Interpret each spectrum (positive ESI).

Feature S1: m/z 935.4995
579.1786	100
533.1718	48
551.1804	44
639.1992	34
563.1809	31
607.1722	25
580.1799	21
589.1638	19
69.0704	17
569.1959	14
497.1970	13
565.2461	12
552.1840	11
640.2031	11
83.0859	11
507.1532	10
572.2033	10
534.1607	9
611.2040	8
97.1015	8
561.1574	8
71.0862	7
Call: Small ions: 97.1015 C7H13+, 83.0859 C6H11+, 71.0862 C5H11+, 69.0704 C5H9+. It comes off at 615 s.

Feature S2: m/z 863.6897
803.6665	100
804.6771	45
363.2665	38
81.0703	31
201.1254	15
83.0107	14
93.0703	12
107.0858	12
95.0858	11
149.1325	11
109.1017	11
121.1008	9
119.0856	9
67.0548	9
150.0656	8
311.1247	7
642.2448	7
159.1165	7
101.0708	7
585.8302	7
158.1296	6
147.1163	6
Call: Small ions: 150.0656 C7H8N3O+, 119.0856 C9H11+, 109.1017 C8H13+, 107.0858 C8H11+, 101.0708 C4H9N2O+, 95.0858 C7H11+, 93.0703 C7H9+, 81.0703 C6H9+, 67.0548 C5H7+. It comes off at 612 s.

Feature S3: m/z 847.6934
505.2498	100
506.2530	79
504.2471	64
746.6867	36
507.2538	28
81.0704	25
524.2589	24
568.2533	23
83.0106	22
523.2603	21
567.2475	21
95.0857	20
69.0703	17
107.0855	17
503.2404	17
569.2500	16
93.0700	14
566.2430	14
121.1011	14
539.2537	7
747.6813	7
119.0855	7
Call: Small ions: 119.0855 C9H11+, 107.0855 C8H11+, 95.0857 C7H11+, 93.0700 C7H9+, 81.0704 C6H9+, 69.0703 C5H9+. It comes off at 646 s.

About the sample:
Species: Euphorbiaceae
Acquired on: Q-Exactive Plus
Preparation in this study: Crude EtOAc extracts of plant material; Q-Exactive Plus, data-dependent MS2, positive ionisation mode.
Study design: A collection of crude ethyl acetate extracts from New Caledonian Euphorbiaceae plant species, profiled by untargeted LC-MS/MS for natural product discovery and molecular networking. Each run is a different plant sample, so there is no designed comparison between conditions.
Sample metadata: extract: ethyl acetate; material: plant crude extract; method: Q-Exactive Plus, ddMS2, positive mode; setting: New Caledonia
Data set: New Caledonian Euphorbiaceae part1
